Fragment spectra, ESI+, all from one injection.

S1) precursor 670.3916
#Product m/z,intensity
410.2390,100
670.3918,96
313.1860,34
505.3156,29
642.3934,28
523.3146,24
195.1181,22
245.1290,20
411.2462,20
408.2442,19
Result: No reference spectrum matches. Tentative formulas, best first: C33H56N3O11+ 0.10. Losses from the precursor: CO to 642.3934. Retention time: 217 s.

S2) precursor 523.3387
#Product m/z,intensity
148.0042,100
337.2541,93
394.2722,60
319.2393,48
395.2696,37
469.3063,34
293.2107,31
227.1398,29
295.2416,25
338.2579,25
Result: [M+H]+ of C28H46N2O7; a weak lead is CC(CCC(=O)NCC(=O)NCC(=O)O)C1CCC2C3C(O)CC4CC(O)CCC4(C)C3CC(O)C12C or something close to it. (p = 0.55). Retention time: 265 s.
Peaks: 227.1398: C11H19N2O3+; 293.2107: C18H29O3+; 295.2416: C22H31+; 319.2393: C19H31N2O2+; 394.2722: C26H36NO2+; 395.2696: C25H35N2O2+; 469.3063: C28H41N2O4+ (3 H2O lost)
Chance of each structure for C28H46N2O7 [M+H]+: CC(CCC(=O)NCC(=O)NCC(=O)O)C1CCC2C3C(O)CC4CC(O)CCC4(C)C3CC(O)C12C, p=55%; none of these, p=45%

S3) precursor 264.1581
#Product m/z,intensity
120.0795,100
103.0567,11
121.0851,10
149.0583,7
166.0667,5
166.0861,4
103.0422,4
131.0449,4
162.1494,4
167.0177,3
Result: [M+H]+ of C15H21NO3; a weak lead is 2-(4-methylpentanoylamino)-3-phenylpropanoic acid, CC(C)CCC(=O)NC(Cc1ccccc1)C(=O)O or something close to it. Class: Carboxylic acids and derivatives. (p = 0.53). Retention time: 271 s.
Peaks: 120.0795: C8H10N+; 149.0583: C9H9O2+; 166.0667: C12H8N+ (C3H14O3 lost); 166.0861: C9H12NO2+ (C6H10O lost)

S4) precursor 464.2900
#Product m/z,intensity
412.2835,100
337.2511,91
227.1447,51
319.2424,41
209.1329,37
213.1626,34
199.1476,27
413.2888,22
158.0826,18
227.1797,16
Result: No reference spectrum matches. Tentative formulas, best first: C28H38N3O3+ 0.32. Retention time: 271 s.

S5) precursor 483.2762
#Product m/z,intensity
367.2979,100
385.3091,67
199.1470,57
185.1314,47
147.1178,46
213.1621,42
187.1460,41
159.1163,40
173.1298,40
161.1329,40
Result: C26H43O6S+; most likely C26H46O8S as [M+H-2H2O]+. No structure assigned. Class: Steroids and steroid derivatives. (p = 0.85). Retention time: 278 s.
Peaks: 147.1178: C11H15+; 159.1163: C12H15+; 161.1329: C12H17+; 185.1314: C14H17+; 199.1470: C15H19+; 213.1621: C16H21+; 385.3091: C26H41O2+ (H2O4S lost)
Chance of each structure for C26H46O8S [M+H-2H2O]+: CC(CCC(CCO)OS(=O)(=O)O)C1CCC2C3C(O)CC4CC(O)CCC4(C)C3CC(O)C12C, p=14%; CC(CCC(O)CCOS(=O)(=O)O)C1CCC2C3C(O)CC4CC(O)CCC4(C)C3CC(O)C12C (in silico), p=11%; none of these, p=75%

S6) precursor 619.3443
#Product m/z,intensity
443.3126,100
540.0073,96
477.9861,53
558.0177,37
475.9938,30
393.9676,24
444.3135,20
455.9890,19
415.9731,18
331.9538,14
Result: Best ion formula, uncertain: C32H52NaO10+. Another ion of the same compound would help confirm this. Some main peaks are unassigned, so the spectrum may be mixed. Retention time: 310 s.

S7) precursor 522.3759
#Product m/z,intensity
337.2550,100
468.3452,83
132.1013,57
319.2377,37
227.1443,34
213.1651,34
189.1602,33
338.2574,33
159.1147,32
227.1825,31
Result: Ion formula C30H52NO6+; adduct and structure open. Class: Steroids and steroid derivatives. (p = 0.98). Retention time: 312 s.
Peaks: 132.1013: C6H14NO2+; 213.1651: C16H21+; 227.1443: C16H19O+; 468.3452: C30H46NO3+ (3 H2O lost)

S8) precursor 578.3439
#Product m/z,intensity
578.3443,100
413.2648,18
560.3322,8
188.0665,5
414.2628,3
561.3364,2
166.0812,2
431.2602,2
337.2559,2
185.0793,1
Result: [M+Na]+ of C33H49NO6; probably Phe-CA, CC(CCC(=O)NC(Cc1ccccc1)C(=O)O)C1CCC2C3C(O)CC4CC(O)CCC4(C)C3CC(O)C12C or a near isomer. (p = 0.84). Retention time: 317 s.
Peaks: 188.0665: C9H11NNaO2+; 560.3322: C33H47NNaO5+ (H2O lost); 578.3443: precursor
Chance of each structure for C33H49NO6 [M+Na]+: Phe-CA, CC(CCC(=O)NC(Cc1ccccc1)C(=O)O)C1CCC2C3C(O)CC4CC(O)CCC4(C)C3CC(O)C12C, p=26%; none of these, p=74%

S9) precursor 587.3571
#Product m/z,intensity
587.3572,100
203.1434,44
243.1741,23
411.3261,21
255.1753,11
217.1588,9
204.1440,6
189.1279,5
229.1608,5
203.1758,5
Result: Best ion formula, uncertain: C34H51O8+. (p = 0.69). Retention time: 338 s.
Peaks: 189.1279: C13H17O+; 203.1434: C14H19O+; 217.1588: C15H21O+; 229.1608: C16H21O+; 243.1741: C17H23O+; 255.1753: C18H23O+; 411.3261: C28H43O2+; 587.3572: precursor

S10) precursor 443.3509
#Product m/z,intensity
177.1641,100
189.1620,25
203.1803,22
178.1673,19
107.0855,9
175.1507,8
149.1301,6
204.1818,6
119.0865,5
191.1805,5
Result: C29H47O3+; most likely C29H46O3 as [M+H]+. No structure assigned. Class: Prenol lipids. (p = 0.84). Retention time: 411 s.
Peaks: 107.0855: C8H11+; 119.0865: C9H11+; 177.1641: C13H21+; 189.1620: C14H21+; 191.1805: C14H23+; 203.1803: C15H23+

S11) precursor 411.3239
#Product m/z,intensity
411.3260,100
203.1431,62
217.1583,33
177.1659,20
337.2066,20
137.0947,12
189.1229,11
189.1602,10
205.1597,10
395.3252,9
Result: Best ion formula, uncertain: C28H43O2+. This scan alone may not settle the call. (p = 0.88). Retention time: 416 s.
Peaks: 137.0947: C9H13O+; 203.1431: C14H19O+; 205.1597: C14H21O+; 217.1583: C15H21O+; 411.3260: precursor

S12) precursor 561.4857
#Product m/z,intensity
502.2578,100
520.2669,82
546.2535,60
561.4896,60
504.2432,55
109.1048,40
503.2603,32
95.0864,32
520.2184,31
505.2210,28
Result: Ion formula C36H65O4+; adduct and structure open. This scan alone may not settle the call. Some main peaks are unassigned, so the spectrum may be mixed. Retention time: 441 s.

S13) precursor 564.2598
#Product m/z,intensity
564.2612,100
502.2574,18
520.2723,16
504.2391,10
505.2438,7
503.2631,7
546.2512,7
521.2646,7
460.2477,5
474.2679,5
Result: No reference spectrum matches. No confident formula. Losses from the precursor: H2O to 546.2512, CO2 to 520.2723, C2H4O2 to 504.2391. Retention time: 442 s.

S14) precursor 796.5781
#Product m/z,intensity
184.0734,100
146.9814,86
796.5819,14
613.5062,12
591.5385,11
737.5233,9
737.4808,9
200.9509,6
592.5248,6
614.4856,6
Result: C45H83NO8P+; most likely C45H82NO8P as [M+H]+. No structure assigned. (p = 0.76). Retention time: 504 s.
Peaks: 184.0734: C5H15NO4P+; 591.5385: C38H71O4+; 614.4856: C35H69NO5P+; 796.5819: precursor

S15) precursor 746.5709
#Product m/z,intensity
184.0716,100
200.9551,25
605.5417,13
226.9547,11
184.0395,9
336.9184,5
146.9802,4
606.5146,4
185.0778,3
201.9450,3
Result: C41H81NO8P+; most likely C41H80NO8P as [M+H]+. No structure assigned. (p = 0.91). Retention time: 512 s.
Peaks: 184.0395: C11H6NO2+; 184.0716: C5H15NO4P+

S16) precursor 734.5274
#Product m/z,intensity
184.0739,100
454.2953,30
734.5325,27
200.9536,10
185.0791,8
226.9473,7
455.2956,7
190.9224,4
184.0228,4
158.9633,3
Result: A weak lead: PS O-33:1, C39H76NO9P, [M+H]+. This scan alone may not settle the call. (p = 0.53). Retention time: 524 s.
Peaks: 184.0228: C7H6NO5+; 454.2953: C21H45NO7P+; 734.5325: precursor

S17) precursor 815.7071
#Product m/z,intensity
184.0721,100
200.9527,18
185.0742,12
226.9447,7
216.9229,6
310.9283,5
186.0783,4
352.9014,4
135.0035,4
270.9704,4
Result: A weak lead: SM 42:1;O2, C47H95N2O6P, [M+H]+. This scan alone may not settle the call. (p = 0.52). Retention time: 529 s.
Peaks: 184.0721: C5H15NO4P+

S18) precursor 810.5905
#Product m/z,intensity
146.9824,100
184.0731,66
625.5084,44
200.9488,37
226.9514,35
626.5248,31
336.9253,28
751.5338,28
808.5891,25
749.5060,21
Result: Best ion formula, uncertain: C46H85NO8P+. This scan alone may not settle the call. Retention time: 542 s.

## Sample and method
Source given for the study: animalia
Instrument: maXis
Preparation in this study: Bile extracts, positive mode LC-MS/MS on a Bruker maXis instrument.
Method: positive mode LC-MS/MS, maXis
Material: bile
Title: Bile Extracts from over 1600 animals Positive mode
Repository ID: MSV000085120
